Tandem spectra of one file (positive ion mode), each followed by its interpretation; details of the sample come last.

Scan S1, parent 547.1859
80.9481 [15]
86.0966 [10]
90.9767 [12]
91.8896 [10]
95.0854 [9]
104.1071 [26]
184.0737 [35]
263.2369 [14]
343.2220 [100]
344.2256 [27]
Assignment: By mass alone: 104.1071 C5H14NO+, 95.0854 C7H11+, 86.0966 C5H12N+. Possible markers: 104.1071 (choline). No confident formula. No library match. Elutes at 5.5 min.

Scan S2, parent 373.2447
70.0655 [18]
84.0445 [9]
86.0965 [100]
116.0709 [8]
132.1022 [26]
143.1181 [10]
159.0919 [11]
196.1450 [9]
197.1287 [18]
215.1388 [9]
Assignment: [M+H]+ of C17H32N4O5; a weak lead is Gln-Leu-Ile, CCC(C)C(NC(=O)C(CC(C)C)NC(=O)C(N)CCC(N)=O)C(=O)O or something close to it. Elutes at 2.5 min.
Assigned peaks: 70.0655: C4H8N+; 84.0445: C4H6NO+; 86.0965: C5H12N+; 116.0709: C5H10NO2+; 132.1022: C6H14NO2+; 143.1181: C7H15N2O+; 159.0919: C10H11N2+; 196.1450: C10H18N3O+ (loss of C7H15NO4); 197.1287: C10H17N2O2+ (loss of C7H16N2O3); 215.1388: C10H19N2O3+ (loss of C7H14N2O2)

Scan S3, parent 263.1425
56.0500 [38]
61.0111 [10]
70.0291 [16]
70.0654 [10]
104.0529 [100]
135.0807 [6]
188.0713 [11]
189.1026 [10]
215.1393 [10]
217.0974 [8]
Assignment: Ion C11H23N2O3S+, likely [M+H]+ of C11H22N2O3S; structure open. Elutes at 1.9 min.
Candidates for C11H22N2O3S [M+H]+, with the chance of each: methionylisoleucine, CCC(C)C(NC(=O)C(N)CCSC)C(=O)O: 30%; Met-Leu, CSCCC(N)C(=O)NC(CC(C)C)C(=O)O: 17%; none of these: 53%
Assigned peaks: 56.0500: C3H6N+; 61.0111: C2H5S+; 70.0291: C3H4NO+ (loss of C8H19NO2S); 70.0654: C4H8N+ (loss of C7H15NO3S); 104.0529: C4H10NS+ (loss of C7H13NO3); 135.0807: C9H11O+ (loss of C2H12N2O2S); 215.1393: C10H19N2O3+ (loss of CH4S)

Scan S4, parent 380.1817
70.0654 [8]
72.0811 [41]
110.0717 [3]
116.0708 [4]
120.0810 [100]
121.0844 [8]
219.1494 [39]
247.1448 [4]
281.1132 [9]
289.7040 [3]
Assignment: [M+H]+ of C18H25N3O6; a weak lead is Val-Phe-Asp, CC(C)C(N)C(=O)NC(Cc1ccccc1)C(=O)NC(CC(=O)O)C(=O)O or something close to it. Elutes at 1.4 min.
Candidates for C18H25N3O6 [M+H]+, with the chance of each: Val-Phe-Asp, CC(C)C(N)C(=O)NC(Cc1ccccc1)C(=O)NC(CC(=O)O)C(=O)O: 62%; none of these: 38%
Assigned peaks: 70.0654: C4H8N+; 72.0811: C4H10N+; 120.0810: C8H10N+; 219.1494: C13H19N2O+ (loss of C5H7NO5); 281.1132: C13H17N2O5+ (loss of C5H9NO)

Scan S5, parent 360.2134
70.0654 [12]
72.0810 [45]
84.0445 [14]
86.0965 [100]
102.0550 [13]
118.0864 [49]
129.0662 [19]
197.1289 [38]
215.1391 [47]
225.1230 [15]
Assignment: [M+H]+ of C16H29N3O6; a weak lead is Glu-Ile-Val, CCC(C)C(NC(=O)C(N)CCC(=O)O)C(=O)NC(C(=O)O)C(C)C or something close to it. Elutes at 1.9 min.
Candidates for C16H29N3O6 [M+H]+, with the chance of each: Glu-Ile-Val, CCC(C)C(NC(=O)C(N)CCC(=O)O)C(=O)NC(C(=O)O)C(C)C: 34%; Glu-Leu-Val, CC(C)CC(NC(=O)C(N)CCC(=O)O)C(=O)NC(C(=O)O)C(C)C: 9%; none of these: 57%
Assigned peaks: 70.0654: C4H8N+; 72.0810: C4H10N+; 84.0445: C4H6NO+; 86.0965: C5H12N+; 102.0550: C4H8NO2+; 118.0864: C5H12NO2+; 129.0662: C5H9N2O2+; 197.1289: C10H17N2O2+ (loss of C6H13NO4); 215.1391: C10H19N2O3+ (loss of C6H11NO3); 225.1230: C11H17N2O3+ (loss of C5H13NO3)

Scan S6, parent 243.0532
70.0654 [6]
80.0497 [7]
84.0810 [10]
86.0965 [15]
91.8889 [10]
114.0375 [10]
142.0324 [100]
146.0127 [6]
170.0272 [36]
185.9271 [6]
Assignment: The ion is C11H12KN2O2+. This ion alone may not settle the call. Much of the strong signal is not assigned to this ion. Elutes at 1.0 min.

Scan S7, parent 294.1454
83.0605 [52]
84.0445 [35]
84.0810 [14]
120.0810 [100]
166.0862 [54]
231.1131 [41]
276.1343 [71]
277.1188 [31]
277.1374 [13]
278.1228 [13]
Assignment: [M+H]+ of C14H19N3O4; a weak lead is Gln-Phe, NC(=O)CCC(N)C(=O)NC(Cc1ccccc1)C(=O)O or something close to it. Elutes at 0.9 min.
Candidates for C14H19N3O4 [M+H]+, with the chance of each: Gln-Phe, NC(=O)CCC(N)C(=O)NC(Cc1ccccc1)C(=O)O: 67%; none of these: 33%
Assigned peaks: 83.0605: C4H7N2+; 84.0445: C4H6NO+; 84.0810: C5H10N+; 120.0810: C8H10N+ (loss of C6H10N2O4); 166.0862: C9H12NO2+ (loss of C5H8N2O2); 231.1131: C13H15N2O2+ (loss of CH5NO2); 276.1343: C14H18N3O3+ (loss of H2O); 277.1188: C14H17N2O4+ (loss of NH3)

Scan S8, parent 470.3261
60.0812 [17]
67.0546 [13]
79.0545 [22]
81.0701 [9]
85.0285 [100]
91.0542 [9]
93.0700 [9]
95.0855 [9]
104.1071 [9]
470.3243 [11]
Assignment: Probably CAR 20:4, C27H45NO4, as [M+Na]+. This ion alone may not settle the call. Elutes at 5.2 min.
Assigned peaks: 60.0812: C3H10N+; 67.0546: C5H7+; 79.0545: C6H7+; 81.0701: C6H9+; 85.0285: C4H5O2+; 91.0542: C7H7+; 93.0700: C7H9+; 95.0855: C7H11+; 104.1071: C5H14NO+; 470.3243: precursor

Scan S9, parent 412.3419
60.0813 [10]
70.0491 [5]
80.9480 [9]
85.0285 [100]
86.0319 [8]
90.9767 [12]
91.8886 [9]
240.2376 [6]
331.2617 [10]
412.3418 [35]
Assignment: Ion formula probably C24H46NO4+. This ion alone may not settle the call. Elutes at 5.3 min.
Assigned peaks: 85.0285: C4H5O2+; 412.3418: precursor

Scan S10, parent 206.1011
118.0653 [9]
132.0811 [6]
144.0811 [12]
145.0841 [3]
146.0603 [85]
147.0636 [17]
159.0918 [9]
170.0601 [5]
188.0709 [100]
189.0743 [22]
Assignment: Likely Tryptophan, NC(Cc1c[nH]c2ccccc12)C(=O)O (C11H12N2O2, [M+H]+). The selected precursor is its M+1 isotope peak. Elutes at 1.2 min.

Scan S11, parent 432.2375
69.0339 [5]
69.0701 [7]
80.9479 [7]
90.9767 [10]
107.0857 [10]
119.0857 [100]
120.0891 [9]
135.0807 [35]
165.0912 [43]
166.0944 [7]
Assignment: The ion is C24H34NO6+. This scan alone may not settle the call. Elutes at 6.3 min.
Assigned peaks: 69.0339: C4H5O+; 69.0701: C5H9+; 107.0857: C8H11+; 119.0857: C9H11+; 135.0807: C9H11O+; 165.0912: C10H13O2+

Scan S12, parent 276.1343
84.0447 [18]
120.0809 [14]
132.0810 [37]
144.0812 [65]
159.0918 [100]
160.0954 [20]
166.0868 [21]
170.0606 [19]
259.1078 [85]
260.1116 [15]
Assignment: Likely tryptophylalanine, CC(NC(=O)C(N)Cc1c[nH]c2ccccc12)C(=O)O or a close isomer (C14H17N3O3, [M+H]+). Elutes at 1.2 min.
Candidates for C14H17N3O3 [M+H]+, with the chance of each: tryptophylalanine, CC(NC(=O)C(N)Cc1c[nH]c2ccccc12)C(=O)O: 74%; none of these: 26%
Assigned peaks: 84.0447: C4H6NO+ (loss of C10H12N2O2); 120.0809: C8H10N+ (loss of C6H8N2O3); 132.0810: C9H10N+ (loss of C5H8N2O3); 144.0812: C10H10N+ (loss of C4H8N2O3); 159.0918: C10H11N2+ (loss of C4H7NO3); 166.0868: C9H12NO2+ (loss of C5H6N2O); 170.0606: C11H8NO+ (loss of C3H10N2O2); 259.1078: C14H15N2O3+ (loss of NH3)

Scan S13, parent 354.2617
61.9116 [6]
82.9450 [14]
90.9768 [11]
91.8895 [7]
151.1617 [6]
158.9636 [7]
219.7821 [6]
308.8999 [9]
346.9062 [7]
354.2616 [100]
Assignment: The ion is C18H37NNaO4+. This ion alone may not settle the call. Elutes at 3.9 min.

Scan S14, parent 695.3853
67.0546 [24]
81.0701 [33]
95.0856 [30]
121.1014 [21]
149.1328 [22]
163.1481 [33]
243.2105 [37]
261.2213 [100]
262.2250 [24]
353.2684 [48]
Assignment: Ion formula probably C33H59O15+. Elutes at 4.1 min.
Assigned peaks: 67.0546: C5H7+; 81.0701: C6H9+; 95.0856: C7H11+; 121.1014: C9H13+; 149.1328: C11H17+; 163.1481: C12H19+; 243.2105: C18H27+; 261.2213: C18H29O+; 353.2684: C21H37O4+

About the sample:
Sample origin: Mus musculus
Instrument: Q Exactive
Study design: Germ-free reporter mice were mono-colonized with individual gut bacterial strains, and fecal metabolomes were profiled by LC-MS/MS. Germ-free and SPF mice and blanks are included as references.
Run details: treatment: mono-colonized with Fusobacterium mortiforum; material: feces
Study: Mono-Colonized GF Reporter Mice
